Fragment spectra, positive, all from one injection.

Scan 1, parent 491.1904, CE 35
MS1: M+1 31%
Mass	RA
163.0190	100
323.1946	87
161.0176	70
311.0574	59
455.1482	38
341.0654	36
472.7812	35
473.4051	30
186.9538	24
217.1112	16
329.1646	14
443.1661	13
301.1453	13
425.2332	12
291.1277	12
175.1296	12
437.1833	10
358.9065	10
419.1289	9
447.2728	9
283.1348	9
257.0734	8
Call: Tentative formulas, best first: C24H29F2N4O3S+ (score 0.20, explains 72%). tR 40.3 min.

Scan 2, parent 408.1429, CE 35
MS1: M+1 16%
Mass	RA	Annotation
279.0958	100
262.0688	7
261.1748	6
176.0707	6	C10H10NO2+
Call: Tentatively gamma-Glutamyl-gamma-glutamyl-methionine, CSCCC(NC(=O)CCC(NC(=O)CCC(N)C(=O)O)C(=O)O)C(=O)O (C15H25N3O8S, [M+H]+). tR 32.7 min.
Structure candidates for C15H25N3O8S [M+H]+, most likely first: gamma-Glutamyl-gamma-glutamyl-methionine, CSCCC(NC(=O)CCC(NC(=O)CCC(N)C(=O)O)C(=O)O)C(=O)O, p=0.53 | not listed, p=0.47

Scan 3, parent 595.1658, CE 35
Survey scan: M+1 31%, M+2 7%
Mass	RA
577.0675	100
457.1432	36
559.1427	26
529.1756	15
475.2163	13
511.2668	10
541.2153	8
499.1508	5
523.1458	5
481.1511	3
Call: Best ion formula, uncertain: C27H31O15+. A better scan would help confirm this. Some main peaks are unassigned, so the spectrum may be mixed. tR 37.5 min.

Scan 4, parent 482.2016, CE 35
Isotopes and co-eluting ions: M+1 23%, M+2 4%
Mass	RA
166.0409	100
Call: Tentative formulas, best first: C23H32NO10+ (score 0.59, explains 73%). tR 30.0 min.

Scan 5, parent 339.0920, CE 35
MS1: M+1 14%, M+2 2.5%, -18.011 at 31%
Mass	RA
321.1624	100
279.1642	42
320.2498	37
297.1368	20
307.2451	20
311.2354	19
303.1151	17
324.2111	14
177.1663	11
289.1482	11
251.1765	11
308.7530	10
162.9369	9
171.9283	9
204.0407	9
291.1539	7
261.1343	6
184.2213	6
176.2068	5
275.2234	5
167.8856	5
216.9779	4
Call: Best ion formula, uncertain: C12H19O11+. A better scan would help confirm this. Some main peaks are unassigned, so the spectrum may be mixed. tR 35.1 min.

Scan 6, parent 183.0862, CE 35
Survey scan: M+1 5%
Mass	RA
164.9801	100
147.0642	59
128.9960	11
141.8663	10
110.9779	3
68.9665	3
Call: Best ion formula, uncertain: C6H15O6+. Some main peaks are unassigned, so the spectrum may be mixed. tR 31.8 min.

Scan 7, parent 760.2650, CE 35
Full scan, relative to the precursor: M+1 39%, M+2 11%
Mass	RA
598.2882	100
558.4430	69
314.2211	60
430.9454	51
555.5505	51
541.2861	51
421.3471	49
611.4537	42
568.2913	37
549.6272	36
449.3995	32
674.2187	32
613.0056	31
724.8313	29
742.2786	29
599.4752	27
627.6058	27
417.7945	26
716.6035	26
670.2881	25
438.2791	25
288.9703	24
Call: Best ion formula, uncertain: C33H46NO19+. tR 38.3 min.

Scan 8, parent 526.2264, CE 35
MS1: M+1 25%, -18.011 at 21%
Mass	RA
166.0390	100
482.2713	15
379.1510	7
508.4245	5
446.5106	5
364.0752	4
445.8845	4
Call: Tentative formulas, best first: C18H41NO14P+ (score 0.16, explains 55%). tR 30.0 min.

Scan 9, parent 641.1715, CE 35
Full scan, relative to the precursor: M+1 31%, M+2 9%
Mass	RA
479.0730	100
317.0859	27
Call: Best ion formula, uncertain: C28H33O17+. A better scan would help confirm this. Some main peaks are unassigned, so the spectrum may be mixed. tR 36.9 min.

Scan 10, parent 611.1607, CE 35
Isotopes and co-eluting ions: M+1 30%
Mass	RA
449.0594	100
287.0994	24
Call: Best ion formula, uncertain: C27H31O16+. A better scan would help confirm this. tR 36.9 min.

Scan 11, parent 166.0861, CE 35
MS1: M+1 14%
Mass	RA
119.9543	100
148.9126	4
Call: Best ion formula, uncertain: C9H12NO2+. Some main peaks are unassigned, so the spectrum may be mixed. tR 29.6 min.

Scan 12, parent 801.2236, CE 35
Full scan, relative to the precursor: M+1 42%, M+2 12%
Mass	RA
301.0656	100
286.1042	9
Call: Best ion formula, uncertain: C38H41O19+. tR 39.2 min.

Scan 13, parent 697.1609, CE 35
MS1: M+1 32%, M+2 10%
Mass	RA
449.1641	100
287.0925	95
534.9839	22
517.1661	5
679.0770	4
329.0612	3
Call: Best ion formula, uncertain: C30H33O19+. A better scan would help confirm this. tR 37.8 min.

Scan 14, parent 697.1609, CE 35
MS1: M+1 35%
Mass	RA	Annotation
449.0729	100	C20H17O12+
287.0819	77
517.2062	18
535.1656	16
665.3707	5
431.0858	3
Call: Best ion formula, uncertain: C30H33O19+. A better scan would help confirm this. tR 39.0 min.

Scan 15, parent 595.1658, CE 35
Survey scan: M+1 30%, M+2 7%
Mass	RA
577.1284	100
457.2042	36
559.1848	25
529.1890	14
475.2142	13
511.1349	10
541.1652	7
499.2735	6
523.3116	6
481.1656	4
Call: Composition C27H31O15+; not identified further. A better scan would help confirm this. Some main peaks are unassigned, so the spectrum may be mixed. tR 34.8 min.

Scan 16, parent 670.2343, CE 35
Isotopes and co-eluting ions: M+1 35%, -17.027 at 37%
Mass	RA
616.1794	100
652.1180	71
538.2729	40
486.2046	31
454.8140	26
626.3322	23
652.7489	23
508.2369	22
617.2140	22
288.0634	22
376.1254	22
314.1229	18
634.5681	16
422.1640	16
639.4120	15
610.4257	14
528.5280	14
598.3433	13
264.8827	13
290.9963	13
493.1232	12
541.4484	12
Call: Best ion formula, uncertain: C30H40NO16+. Some main peaks are unassigned, so the spectrum may be mixed. tR 42.6 min.

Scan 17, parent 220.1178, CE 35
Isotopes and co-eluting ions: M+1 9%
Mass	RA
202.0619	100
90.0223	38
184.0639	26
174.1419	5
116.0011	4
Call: Best ion formula, uncertain: C9H18NO5+. Some main peaks are unassigned, so the spectrum may be mixed. tR 30.9 min.

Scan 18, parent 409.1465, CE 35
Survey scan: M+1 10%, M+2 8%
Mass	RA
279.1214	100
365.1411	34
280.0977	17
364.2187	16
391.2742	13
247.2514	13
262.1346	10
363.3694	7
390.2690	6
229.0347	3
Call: Unassigned. tR 32.9 min.

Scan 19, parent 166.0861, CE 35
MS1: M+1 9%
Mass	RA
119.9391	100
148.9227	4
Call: Best ion formula, uncertain: C9H12NO2+. A better scan would help confirm this. Some main peaks are unassigned, so the spectrum may be mixed. tR 29.7 min.

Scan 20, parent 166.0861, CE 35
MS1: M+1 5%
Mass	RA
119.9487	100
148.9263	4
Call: Best ion formula, uncertain: C9H12NO2+. Some main peaks are unassigned, so the spectrum may be mixed. tR 29.6 min.

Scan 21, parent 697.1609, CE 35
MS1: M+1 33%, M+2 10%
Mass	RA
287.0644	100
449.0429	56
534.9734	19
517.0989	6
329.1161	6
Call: Composition C30H33O19+; not identified further. A better scan would help confirm this. Some main peaks are unassigned, so the spectrum may be mixed. tR 38.3 min.

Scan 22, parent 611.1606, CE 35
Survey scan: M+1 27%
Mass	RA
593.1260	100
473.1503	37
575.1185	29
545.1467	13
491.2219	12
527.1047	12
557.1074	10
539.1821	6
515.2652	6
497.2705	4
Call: Composition C27H31O16+; not identified further. A better scan would help confirm this. Some main peaks are unassigned, so the spectrum may be mixed. tR 35.8 min.

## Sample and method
Listed for the study as a whole: Petroselinum crispum, blank sample
Acquired on: LTQ-FT (Thermo Fisher Scientific)
Run details: cultivar: Paramount; treatment: greenhouse grown, 34S labeled; organism: Petroselinum crispum
Title: LC-MS analysis of parsley
Accession: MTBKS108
